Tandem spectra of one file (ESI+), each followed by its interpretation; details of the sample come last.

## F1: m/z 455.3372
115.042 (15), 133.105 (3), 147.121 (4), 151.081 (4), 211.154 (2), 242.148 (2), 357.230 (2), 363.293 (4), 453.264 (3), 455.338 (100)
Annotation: Tentative composition C24H48NaO6+. A better scan would help confirm this. Observed at 7.3 min.

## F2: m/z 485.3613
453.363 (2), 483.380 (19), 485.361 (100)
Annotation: Ion formula C29H50NaO4+; adduct and structure open. Another ion of the same compound would help confirm this. Observed at 8.3 min.

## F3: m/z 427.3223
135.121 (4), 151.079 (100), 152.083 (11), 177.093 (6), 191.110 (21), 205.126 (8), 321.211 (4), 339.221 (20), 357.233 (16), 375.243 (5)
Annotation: Likely formula C28H42O3 ([M+H]+, ion C28H43O3+). Some main peaks are unassigned, so the spectrum may be mixed. Observed at 7.2 min.

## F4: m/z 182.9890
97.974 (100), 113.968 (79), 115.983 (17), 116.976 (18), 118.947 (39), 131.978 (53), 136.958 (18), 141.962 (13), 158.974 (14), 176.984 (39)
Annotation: Reads as inorganic or metal-containing ion. Observed at 12.5 min.

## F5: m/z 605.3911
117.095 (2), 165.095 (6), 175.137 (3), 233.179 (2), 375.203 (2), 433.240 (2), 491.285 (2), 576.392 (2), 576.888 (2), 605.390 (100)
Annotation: No annotation. Observed at 7.8 min.

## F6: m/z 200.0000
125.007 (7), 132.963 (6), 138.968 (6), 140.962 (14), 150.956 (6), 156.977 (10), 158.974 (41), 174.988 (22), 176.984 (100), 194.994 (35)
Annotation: Reads as inorganic or metal-containing ion. Observed at 12.5 min.

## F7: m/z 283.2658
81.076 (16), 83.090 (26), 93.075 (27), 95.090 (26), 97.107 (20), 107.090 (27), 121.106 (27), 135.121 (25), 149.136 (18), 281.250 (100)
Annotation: Tentative composition C18H35O2+. Some main peaks are unassigned, so the spectrum may be mixed. Observed at 7.2 min.

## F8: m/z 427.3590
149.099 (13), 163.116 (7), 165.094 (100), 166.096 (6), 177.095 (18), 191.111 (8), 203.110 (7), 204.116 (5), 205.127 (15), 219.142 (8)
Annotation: Tentative composition C29H47O2+. A better scan would help confirm this. Some main peaks are unassigned, so the spectrum may be mixed. Observed at 8.3 min.

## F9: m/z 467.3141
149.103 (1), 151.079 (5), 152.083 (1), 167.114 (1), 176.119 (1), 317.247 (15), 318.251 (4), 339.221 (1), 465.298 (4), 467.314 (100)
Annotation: Tentative composition C28H44NaO4+. A better scan would help confirm this. Observed at 7.2 min.

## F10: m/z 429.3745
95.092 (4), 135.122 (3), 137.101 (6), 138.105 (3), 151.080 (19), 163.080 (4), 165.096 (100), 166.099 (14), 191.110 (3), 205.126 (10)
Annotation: Tentative composition C29H49O2+. A better scan would help confirm this. Some main peaks are unassigned, so the spectrum may be mixed. Observed at 7.4 min.

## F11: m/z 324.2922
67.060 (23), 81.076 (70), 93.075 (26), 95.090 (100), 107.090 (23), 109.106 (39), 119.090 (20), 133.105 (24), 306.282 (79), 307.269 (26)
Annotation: Ion formula C20H38NO2+; adduct and structure open. A better scan would help confirm this. Some main peaks are unassigned, so the spectrum may be mixed. Observed at 7.2 min.

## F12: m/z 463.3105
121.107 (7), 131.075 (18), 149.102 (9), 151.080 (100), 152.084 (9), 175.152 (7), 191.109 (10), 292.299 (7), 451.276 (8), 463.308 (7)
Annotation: Tentative composition C27H43O6+. The call may need more than this one scan. Some main peaks are unassigned, so the spectrum may be mixed. Observed at 7.1 min.

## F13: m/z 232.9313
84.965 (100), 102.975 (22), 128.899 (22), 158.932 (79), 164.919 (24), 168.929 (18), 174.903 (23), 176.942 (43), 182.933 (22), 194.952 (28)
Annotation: Reads as inorganic or metal-containing ion. Observed at 12.5 min.

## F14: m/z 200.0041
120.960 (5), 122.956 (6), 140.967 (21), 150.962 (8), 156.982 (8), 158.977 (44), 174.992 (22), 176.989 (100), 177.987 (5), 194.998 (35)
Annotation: Reads as inorganic or metal-containing ion. Observed at 12.5 min.

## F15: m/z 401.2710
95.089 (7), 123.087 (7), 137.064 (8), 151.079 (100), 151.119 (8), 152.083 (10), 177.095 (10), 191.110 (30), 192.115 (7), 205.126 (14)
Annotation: Tentative composition C25H37O4+. Some main peaks are unassigned, so the spectrum may be mixed. Observed at 7.1 min.

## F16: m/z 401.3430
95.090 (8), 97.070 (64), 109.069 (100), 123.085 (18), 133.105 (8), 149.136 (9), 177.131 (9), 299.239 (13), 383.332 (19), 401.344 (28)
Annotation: Likely formula C27H44O2 ([M+H]+, ion C27H45O2+). Some main peaks are unassigned, so the spectrum may be mixed. Observed at 8.2 min.

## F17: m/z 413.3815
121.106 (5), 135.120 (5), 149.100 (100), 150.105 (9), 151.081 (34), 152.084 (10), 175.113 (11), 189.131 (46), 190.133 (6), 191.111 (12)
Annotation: Tentative composition C29H49O+. A better scan would help confirm this. Some main peaks are unassigned, so the spectrum may be mixed. Observed at 8.0 min.

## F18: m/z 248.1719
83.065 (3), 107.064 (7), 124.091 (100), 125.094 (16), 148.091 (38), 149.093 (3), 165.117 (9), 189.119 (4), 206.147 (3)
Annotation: Tentative composition C12H19N6+. What was isolated is the M+1 isotope of that ion. Observed at 12.2 min.

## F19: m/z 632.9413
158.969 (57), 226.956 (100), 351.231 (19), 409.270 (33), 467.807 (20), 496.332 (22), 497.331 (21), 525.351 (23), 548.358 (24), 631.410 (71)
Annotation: Reads as inorganic or metal-containing ion. A better scan would help confirm this. Observed at 11.9 min.

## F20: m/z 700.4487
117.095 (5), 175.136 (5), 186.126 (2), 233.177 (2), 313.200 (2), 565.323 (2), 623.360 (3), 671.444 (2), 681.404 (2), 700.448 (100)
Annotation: No annotation. Observed at 7.9 min.

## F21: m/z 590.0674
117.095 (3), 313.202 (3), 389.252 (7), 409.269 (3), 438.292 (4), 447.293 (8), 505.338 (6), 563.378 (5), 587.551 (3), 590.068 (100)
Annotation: Reads as inorganic or metal-containing ion. A better scan would help confirm this. Observed at 10.1 min.

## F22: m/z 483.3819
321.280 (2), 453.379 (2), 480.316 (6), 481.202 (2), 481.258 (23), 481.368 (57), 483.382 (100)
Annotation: Tentative composition C30H52NaO3+. A better scan would help confirm this. Observed at 8.1 min.

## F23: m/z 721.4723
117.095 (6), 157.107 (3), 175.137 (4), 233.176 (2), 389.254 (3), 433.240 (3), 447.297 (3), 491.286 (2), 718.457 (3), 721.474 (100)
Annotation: Not annotated. Observed at 8.6 min.

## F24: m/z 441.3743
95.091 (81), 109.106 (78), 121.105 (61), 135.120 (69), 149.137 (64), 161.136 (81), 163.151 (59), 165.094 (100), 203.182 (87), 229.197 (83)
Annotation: Ion formula C30H49O2+; adduct and structure open. A better scan would help confirm this. Some main peaks are unassigned, so the spectrum may be mixed. Observed at 7.6 min.

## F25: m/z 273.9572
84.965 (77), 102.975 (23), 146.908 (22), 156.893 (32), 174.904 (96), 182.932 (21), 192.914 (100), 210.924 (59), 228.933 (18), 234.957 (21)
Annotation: Reads as inorganic or metal-containing ion. Observed at 12.5 min.

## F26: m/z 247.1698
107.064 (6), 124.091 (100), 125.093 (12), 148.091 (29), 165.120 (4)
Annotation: Tentative composition C12H19N6+. A better scan would help confirm this. Some main peaks are unassigned, so the spectrum may be mixed. Observed at 12.3 min.

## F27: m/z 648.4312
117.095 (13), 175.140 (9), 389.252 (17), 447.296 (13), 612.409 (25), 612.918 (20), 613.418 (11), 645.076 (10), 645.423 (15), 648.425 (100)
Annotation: Mass differences fit 2 H2O to 612.409. Observed at 8.6 min.

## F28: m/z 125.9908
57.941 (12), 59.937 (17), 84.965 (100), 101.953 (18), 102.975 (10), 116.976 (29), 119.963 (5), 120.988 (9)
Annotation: Reads as inorganic or metal-containing ion. Observed at 12.4 min.

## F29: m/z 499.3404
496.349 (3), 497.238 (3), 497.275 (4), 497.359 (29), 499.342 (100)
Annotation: Tentative composition C29H48NaO5+. A better scan would help confirm this. Observed at 8.1 min.

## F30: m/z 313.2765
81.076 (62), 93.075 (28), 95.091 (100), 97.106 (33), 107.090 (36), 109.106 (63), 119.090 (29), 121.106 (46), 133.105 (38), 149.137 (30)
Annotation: Tentative composition C19H37O3+. A better scan would help confirm this. Some main peaks are unassigned, so the spectrum may be mixed. Observed at 7.7 min.

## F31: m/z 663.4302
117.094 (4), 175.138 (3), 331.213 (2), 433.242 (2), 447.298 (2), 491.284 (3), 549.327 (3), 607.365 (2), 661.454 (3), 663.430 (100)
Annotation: Mass differences fit C4H8 to 607.365. Observed at 8.2 min.

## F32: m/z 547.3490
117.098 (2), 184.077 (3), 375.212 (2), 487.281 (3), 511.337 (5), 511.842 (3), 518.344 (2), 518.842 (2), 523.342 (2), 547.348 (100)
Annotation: No confident match or formula. Observed at 7.3 min.

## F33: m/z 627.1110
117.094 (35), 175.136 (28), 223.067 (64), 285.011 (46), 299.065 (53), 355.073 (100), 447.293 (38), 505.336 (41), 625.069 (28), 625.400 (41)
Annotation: Reads as siloxane background ion. Observed at 9.0 min.

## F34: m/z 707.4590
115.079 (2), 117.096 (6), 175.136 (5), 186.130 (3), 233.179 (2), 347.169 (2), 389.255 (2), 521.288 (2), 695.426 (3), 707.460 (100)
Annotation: Tentative composition C34H68NaO13+. A better scan would help confirm this. Observed at 8.1 min.

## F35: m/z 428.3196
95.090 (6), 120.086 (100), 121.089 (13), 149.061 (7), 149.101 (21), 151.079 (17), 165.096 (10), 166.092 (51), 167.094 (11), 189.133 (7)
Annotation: Tentative composition C27H42NO3+. A better scan would help confirm this. Some main peaks are unassigned, so the spectrum may be mixed. Observed at 8.1 min.

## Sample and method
Sample origin: Mus musculus
Mass spectrometer: impact
Study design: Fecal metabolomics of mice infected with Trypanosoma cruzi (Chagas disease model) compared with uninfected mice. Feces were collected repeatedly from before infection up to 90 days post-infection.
Latitude and longitude as deposited: 32.84 N, 117.26 W
Time: day 10 post-infection
Health: Chagas disease (infected)
Treatment: Trypanosoma cruzi infection (CL+Luc)
Material: feces
Infection phase: post
Method: LC-MS C18 positive ESI, maXis Impact
Extract: 50% methanol
